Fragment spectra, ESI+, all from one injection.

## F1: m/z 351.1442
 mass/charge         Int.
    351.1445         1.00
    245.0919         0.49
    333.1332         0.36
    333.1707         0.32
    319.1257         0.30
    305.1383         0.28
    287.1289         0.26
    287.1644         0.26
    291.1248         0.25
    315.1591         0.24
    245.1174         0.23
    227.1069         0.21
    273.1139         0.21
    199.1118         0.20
Ion C18H23O7+, likely [M+H]+ of C18H22O7; structure open. Confidence 0.86. Eluted at 6.1 min.
Annotated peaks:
- 351.1445 precursor
- 333.1332 C18H21O6+ loss of H2O
- 305.1383 C17H21O5+ loss of CH2O2
- 287.1289 C17H19O4+ loss of CH2O2 + H2O
- 245.1174 C15H17O3+
- 227.1069 C15H15O2+
- 199.1118 C14H15O+

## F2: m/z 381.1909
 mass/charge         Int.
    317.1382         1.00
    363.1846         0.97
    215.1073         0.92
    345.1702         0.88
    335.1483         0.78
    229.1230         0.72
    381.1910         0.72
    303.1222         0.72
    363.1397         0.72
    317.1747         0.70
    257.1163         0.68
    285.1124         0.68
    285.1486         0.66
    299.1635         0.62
Ion C20H29O7+, likely [M+H]+ of C20H28O7; structure open. Confidence 0.89. Eluted at 6.3 min.
Annotated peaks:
- 381.1910 precursor
- 345.1702 C20H25O5+ loss of 2 H2O
- 335.1483 C18H23O6+ loss of C2H6O
- 317.1747 C19H25O4+ loss of CH2O2 + H2O
- 317.1382 C18H21O5+ loss of C2H8O2
- 303.1222 C17H19O5+ loss of C3H10O2
- 299.1635 C19H23O3+ loss of CH6O4
- 285.1486 C18H21O3+ loss of C2H8O4
- 285.1124 C17H17O4+ loss of C3H12O3
- 229.1230 C15H17O2+
- 215.1073 C14H15O2+

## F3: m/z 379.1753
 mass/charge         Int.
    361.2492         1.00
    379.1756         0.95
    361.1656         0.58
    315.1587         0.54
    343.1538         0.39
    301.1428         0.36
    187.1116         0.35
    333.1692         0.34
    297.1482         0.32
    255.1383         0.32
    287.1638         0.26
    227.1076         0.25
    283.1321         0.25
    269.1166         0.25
Ion C20H27O7+, likely [M+H]+ of C20H26O7; structure open. Confidence 0.95. Eluted at 6.3 min.
Annotated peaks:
- 379.1756 precursor
- 361.1656 C20H25O6+ loss of H2O
- 343.1538 C20H23O5+ loss of 2 H2O
- 333.1692 C19H25O5+ loss of CH2O2
- 315.1587 C19H23O4+ loss of CH2O2 + H2O
- 301.1428 C18H21O4+ loss of C2H6O3
- 297.1482 C19H21O3+ loss of CH6O4
- 287.1638 C18H23O3+ loss of C2H4O4
- 283.1321 C18H19O3+ loss of C2H8O4
- 269.1166 C17H17O3+
- 255.1383 C17H19O2+
- 227.1076 C15H15O2+
- 187.1116 C13H15O+

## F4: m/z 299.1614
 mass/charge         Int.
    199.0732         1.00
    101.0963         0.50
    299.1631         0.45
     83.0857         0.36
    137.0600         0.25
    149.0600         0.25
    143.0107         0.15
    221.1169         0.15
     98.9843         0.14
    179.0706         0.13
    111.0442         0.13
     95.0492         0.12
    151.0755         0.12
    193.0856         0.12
[M+H]+ of C12H27O6P; probably Bis(2-butoxyethyl) hydrogen phosphate, CCCCOCCOP(=O)(O)OCCOCCCC or a near isomer. Confidence 0.77. Eluted at 6.3 min.
Annotated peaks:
- 299.1631 precursor
- 199.0732 C6H16O5P+
- 151.0755 C9H11O2+
- 149.0600 C9H9O2+
- 143.0107 C2H8O5P+
- 137.0600 C8H9O2+
- 111.0442 C6H7O2+
- 101.0963 C6H13O+
- 98.9843 H4O4P+
- 95.0492 C6H7O+
- 83.0857 C6H11+
Structure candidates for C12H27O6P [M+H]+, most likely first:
- 42% Bis(2-butoxyethyl) hydrogen phosphate, CCCCOCCOP(=O)(O)OCCOCCCC
- 58% none of these

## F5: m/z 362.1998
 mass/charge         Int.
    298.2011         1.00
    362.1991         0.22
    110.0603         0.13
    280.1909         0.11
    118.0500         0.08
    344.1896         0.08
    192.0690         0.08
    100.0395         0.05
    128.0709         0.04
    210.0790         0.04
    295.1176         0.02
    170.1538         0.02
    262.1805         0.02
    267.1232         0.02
Ion C17H32NO5S+, likely [M+H]+ of C17H31NO5S; structure open. Another ion of the same compound would help confirm this. Confidence 0.75. Eluted at 6.2 min.
Annotated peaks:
- 362.1991 precursor
- 344.1896 C17H30NO4S+ loss of H2O
- 298.2011 C16H28NO4+ loss of CH4OS
- 280.1909 C16H26NO3+ loss of CH6O2S
- 192.0690 C7H14NO3S+
- 118.0500 C4H8NO3+
- 110.0603 C6H8NO+
- 100.0395 C4H6NO2+

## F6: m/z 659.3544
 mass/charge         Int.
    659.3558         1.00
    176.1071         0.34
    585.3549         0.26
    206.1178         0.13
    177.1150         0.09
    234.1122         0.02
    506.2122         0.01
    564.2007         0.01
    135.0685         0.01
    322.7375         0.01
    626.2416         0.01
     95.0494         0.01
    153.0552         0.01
Candidate ion formulas, none certain: C35H51N2O10+ (84% of fragment height). Losses from the precursor: C2H2O3 to 585.3549. Eluted at 6.1 min.

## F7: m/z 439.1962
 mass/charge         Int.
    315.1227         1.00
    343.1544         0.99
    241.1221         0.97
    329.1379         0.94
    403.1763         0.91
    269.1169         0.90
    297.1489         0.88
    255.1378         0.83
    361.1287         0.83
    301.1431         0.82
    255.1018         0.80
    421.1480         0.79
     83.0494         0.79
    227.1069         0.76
Best ion formula, uncertain: C22H31O9+. Confidence 0.81. Eluted at 6.2 min.
Annotated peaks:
- 403.1763 C22H27O7+ loss of 2 H2O
- 361.1287 C19H21O7+ loss of C3H10O2
- 343.1544 C20H23O5+ loss of C2H8O4
- 329.1379 C19H21O5+
- 301.1431 C18H21O4+
- 297.1489 C19H21O3+
- 255.1378 C17H19O2+
- 241.1221 C16H17O2+
- 227.1069 C15H15O2+
- 83.0494 C5H7O+

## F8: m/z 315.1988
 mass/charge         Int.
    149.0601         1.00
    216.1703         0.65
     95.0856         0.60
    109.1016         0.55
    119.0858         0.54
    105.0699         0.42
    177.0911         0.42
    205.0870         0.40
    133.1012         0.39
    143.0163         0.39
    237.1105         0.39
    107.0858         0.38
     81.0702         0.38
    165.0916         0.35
Fragments with one fitting formula: 109.1016 C8H13+, 107.0858 C8H11+, 105.0699 C8H9+, 95.0856 C7H11+, 81.0702 C6H9+. Eluted at 6.1 min.

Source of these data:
Source given for the study: environmental samples
Acquired on: Q-Exactive
Preparation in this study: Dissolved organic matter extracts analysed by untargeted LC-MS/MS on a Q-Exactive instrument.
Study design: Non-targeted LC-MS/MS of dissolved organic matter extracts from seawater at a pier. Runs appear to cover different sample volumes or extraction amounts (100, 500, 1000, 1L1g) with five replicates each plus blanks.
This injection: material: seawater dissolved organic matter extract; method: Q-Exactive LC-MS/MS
Project: DOM Scripps Pier - 02162016
Tags: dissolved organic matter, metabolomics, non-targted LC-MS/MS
